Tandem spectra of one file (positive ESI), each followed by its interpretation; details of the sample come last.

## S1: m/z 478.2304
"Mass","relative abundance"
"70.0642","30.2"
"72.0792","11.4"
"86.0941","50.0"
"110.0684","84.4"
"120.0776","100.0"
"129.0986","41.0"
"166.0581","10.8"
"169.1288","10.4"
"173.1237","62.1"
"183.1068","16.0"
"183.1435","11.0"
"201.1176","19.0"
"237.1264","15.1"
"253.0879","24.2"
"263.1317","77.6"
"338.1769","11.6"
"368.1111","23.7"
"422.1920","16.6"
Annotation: Small ions: 72.0792 C4H10N+, 70.0642 C4H8N+. RT 3.6 min.

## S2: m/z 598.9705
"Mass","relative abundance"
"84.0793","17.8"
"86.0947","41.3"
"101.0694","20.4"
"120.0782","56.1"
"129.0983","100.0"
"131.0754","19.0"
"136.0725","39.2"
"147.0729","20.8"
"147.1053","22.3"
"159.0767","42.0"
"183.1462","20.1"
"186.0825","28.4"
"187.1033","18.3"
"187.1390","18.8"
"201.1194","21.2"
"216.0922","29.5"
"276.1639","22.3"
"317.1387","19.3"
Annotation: Small ions: 101.0694 C4H9N2O+, 86.0947 C5H12N+, 84.0793 C5H10N+. RT 3.6 min.

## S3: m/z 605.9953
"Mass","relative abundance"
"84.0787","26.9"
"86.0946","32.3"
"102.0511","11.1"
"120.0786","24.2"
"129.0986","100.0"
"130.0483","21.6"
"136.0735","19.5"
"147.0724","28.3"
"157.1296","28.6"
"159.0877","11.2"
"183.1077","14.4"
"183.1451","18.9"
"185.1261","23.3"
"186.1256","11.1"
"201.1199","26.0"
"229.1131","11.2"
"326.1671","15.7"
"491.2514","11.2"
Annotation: Small ions: 86.0946 C5H12N+. RT 3.6 min.

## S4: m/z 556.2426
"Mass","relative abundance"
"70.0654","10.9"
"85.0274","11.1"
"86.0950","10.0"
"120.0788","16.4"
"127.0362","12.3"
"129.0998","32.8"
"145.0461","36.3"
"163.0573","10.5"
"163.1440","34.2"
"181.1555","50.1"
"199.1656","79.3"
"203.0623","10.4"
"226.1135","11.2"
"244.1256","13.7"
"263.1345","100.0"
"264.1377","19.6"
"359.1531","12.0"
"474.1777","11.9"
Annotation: Small ions: 86.0950 C5H12N+, 70.0654 C4H8N+. RT 3.8 min.

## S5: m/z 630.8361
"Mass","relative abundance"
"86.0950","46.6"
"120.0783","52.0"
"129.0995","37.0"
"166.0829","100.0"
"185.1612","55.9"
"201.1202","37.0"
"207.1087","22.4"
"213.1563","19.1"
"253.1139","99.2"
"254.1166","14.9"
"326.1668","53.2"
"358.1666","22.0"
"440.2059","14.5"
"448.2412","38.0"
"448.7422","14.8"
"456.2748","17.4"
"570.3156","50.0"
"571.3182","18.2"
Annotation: Small ions: 86.0950 C5H12N+. RT 3.9 min.

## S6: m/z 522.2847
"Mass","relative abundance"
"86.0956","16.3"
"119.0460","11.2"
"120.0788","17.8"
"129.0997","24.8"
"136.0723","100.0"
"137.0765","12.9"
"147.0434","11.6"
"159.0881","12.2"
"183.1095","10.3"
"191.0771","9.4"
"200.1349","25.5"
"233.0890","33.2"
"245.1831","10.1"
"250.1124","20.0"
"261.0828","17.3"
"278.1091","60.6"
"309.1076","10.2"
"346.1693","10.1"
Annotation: Small ions: 86.0956 C5H12N+. RT 3.5 min.

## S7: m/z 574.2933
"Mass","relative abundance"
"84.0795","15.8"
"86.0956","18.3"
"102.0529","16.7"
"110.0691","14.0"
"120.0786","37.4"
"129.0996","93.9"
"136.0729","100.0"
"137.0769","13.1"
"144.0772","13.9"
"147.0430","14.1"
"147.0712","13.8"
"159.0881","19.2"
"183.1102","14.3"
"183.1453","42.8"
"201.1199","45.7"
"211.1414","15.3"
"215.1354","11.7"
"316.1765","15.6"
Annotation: Small ions: 86.0956 C5H12N+, 84.0795 C5H10N+. RT 3.5 min.

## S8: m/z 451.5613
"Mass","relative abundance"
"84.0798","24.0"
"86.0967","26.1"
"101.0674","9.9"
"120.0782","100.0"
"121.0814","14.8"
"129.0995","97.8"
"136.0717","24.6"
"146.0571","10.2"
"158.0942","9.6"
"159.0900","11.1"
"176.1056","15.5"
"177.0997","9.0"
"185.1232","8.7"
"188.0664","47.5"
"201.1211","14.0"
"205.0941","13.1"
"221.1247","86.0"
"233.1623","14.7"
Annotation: Small ions: 86.0967 C5H12N+, 84.0798 C5H10N+. RT 3.5 min.

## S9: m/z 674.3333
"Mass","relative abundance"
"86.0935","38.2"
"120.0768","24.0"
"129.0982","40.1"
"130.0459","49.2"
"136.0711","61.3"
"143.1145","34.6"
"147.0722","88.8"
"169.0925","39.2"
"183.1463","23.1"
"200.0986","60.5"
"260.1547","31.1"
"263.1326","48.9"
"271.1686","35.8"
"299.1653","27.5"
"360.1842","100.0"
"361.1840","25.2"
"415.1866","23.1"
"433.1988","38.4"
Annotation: Ion formula probably C28H48N7O12+. This spectrum alone may not be enough to confirm it. (p = 0.55). RT 3.6 min.

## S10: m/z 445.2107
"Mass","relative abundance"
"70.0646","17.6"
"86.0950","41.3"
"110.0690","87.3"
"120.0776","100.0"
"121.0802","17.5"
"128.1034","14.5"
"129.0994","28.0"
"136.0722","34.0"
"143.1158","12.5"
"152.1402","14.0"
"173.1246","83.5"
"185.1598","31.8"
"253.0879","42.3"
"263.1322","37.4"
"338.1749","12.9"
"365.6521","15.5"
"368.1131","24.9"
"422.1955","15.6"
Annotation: Small ions: 86.0950 C5H12N+, 70.0646 C4H8N+. RT 3.6 min.

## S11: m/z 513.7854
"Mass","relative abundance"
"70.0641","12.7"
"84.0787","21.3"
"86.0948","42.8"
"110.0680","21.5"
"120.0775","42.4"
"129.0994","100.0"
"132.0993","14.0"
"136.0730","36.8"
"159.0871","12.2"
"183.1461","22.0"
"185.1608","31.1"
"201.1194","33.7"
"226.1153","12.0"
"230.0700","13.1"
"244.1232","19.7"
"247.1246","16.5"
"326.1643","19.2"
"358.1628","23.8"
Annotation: Small ions: 86.0948 C5H12N+, 70.0641 C4H8N+. RT 3.4 min.

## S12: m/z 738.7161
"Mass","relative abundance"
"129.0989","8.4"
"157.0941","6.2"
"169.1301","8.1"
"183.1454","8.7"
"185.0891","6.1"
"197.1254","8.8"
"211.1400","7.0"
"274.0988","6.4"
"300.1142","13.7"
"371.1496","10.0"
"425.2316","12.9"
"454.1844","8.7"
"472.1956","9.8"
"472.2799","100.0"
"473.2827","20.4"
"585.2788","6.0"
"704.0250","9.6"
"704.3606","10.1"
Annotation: Not annotated. RT 3.7 min.

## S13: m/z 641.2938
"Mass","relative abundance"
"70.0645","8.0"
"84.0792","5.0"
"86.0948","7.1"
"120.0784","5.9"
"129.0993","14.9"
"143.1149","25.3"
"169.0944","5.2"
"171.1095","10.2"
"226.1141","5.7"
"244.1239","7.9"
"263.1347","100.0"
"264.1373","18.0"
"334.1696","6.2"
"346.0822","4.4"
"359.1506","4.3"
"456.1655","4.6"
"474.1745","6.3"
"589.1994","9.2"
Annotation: Small ions: 86.0948 C5H12N+, 70.0645 C4H8N+. RT 3.8 min.

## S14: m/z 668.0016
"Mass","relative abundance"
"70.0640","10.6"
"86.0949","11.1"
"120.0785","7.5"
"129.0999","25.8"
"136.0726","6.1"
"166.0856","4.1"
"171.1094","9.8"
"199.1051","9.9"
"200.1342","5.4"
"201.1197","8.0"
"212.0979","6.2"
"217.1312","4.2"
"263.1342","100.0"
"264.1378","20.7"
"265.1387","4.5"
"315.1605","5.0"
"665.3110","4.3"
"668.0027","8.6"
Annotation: Small ions: 86.0949 C5H12N+, 70.0640 C4H8N+. RT 3.7 min.

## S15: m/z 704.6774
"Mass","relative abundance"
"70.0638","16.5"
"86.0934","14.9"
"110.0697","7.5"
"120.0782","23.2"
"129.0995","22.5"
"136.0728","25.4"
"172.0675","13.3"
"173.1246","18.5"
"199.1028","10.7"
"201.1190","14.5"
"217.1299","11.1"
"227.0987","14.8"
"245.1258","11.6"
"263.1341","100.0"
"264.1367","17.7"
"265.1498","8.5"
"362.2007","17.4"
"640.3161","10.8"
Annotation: Small ions: 70.0638 C4H8N+. RT 4.0 min.

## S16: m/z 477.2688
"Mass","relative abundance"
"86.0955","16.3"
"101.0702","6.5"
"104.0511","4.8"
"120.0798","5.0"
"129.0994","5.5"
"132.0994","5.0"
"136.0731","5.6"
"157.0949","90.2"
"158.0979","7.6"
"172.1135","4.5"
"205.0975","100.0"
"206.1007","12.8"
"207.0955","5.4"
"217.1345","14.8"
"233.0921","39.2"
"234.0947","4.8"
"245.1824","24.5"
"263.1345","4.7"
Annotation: Likely formula C21H40N4O6S ([M+H]+, ion C21H41N4O6S+). This scan alone may not settle the call. (p = 0.78). RT 3.5 min.

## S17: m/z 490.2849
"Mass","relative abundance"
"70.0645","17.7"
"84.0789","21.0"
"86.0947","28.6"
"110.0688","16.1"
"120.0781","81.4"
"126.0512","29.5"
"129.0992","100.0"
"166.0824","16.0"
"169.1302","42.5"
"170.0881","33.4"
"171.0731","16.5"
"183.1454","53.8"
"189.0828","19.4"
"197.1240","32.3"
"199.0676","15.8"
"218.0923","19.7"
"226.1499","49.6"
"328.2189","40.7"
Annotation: Small ions: 86.0947 C5H12N+, 70.0645 C4H8N+. RT 3.4 min.

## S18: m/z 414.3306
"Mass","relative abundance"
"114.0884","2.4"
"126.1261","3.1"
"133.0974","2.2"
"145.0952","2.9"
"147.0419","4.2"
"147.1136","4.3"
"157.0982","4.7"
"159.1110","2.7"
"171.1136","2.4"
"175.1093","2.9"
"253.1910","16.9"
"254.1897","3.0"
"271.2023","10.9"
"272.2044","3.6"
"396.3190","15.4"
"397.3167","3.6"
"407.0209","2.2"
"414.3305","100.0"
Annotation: Neutral losses: H2O to 396.3190. Small ions: 145.0952 C6H13N2O2+, 126.1261 C8H16N+. Candidate ion formulas, none certain: C22H44N3O4+ (54% of fragment height). If right, neutral C22H43N3O4, [M+H]+. RT 3.9 min.

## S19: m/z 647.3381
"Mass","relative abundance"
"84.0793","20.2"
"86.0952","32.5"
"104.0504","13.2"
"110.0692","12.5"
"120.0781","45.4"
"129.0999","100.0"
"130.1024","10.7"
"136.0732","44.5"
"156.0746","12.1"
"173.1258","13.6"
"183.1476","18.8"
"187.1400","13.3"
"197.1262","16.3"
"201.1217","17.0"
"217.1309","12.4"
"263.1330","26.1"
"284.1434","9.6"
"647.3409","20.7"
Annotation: Small ions: 86.0952 C5H12N+, 84.0793 C5H10N+. RT 3.9 min.

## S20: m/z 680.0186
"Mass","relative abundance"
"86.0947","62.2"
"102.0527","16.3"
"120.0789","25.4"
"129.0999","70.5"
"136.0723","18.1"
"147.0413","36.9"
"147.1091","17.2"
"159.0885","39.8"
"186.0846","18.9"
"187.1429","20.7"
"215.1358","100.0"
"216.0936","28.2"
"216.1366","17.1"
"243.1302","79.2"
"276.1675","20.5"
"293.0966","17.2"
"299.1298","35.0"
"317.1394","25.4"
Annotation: Small ions: 86.0947 C5H12N+. RT 3.7 min.

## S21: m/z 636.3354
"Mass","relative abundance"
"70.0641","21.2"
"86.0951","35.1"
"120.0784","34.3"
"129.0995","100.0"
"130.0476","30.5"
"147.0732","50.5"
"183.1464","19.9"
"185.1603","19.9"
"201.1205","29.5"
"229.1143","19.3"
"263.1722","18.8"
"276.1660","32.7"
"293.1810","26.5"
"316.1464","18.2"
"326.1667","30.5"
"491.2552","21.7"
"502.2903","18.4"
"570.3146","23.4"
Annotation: Small ions: 86.0951 C5H12N+, 70.0641 C4H8N+. RT 3.5 min.

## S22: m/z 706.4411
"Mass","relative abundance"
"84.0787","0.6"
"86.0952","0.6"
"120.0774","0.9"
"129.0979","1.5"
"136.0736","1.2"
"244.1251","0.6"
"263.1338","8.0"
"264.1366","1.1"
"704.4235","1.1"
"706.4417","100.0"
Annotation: Small ions: 86.0952 C5H12N+. Candidate ion formulas, none certain: C39H65NO8P+ (81% of fragment height). RT 4.1 min.

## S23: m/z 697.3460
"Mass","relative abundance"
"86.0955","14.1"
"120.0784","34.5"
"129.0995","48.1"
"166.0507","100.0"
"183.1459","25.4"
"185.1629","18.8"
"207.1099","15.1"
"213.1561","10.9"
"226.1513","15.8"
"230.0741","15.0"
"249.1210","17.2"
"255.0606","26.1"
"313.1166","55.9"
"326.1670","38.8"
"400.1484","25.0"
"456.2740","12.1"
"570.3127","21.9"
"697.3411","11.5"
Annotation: Small ions: 86.0955 C5H12N+. RT 3.6 min.

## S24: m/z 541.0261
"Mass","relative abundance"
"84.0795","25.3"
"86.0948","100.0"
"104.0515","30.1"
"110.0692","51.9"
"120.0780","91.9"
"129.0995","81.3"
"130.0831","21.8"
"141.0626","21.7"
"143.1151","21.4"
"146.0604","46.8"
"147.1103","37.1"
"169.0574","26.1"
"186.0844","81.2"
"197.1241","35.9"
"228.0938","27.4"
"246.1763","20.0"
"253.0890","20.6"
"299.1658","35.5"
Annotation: Small ions: 86.0948 C5H12N+, 84.0795 C5H10N+. RT 4.0 min.

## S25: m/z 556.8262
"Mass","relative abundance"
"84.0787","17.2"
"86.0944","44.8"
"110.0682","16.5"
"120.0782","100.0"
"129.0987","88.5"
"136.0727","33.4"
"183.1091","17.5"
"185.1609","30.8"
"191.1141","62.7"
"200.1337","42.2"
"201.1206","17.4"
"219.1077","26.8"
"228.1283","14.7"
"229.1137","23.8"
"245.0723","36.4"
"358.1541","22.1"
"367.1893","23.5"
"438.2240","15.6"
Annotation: Unassigned. RT 3.4 min.

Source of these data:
Organism or sample type: Solanum tuberosum
Instrument: maXis
Preparation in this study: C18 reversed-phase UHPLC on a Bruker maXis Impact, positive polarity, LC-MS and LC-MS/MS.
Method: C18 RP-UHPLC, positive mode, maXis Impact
Dataset: Food potato 2018
Accession: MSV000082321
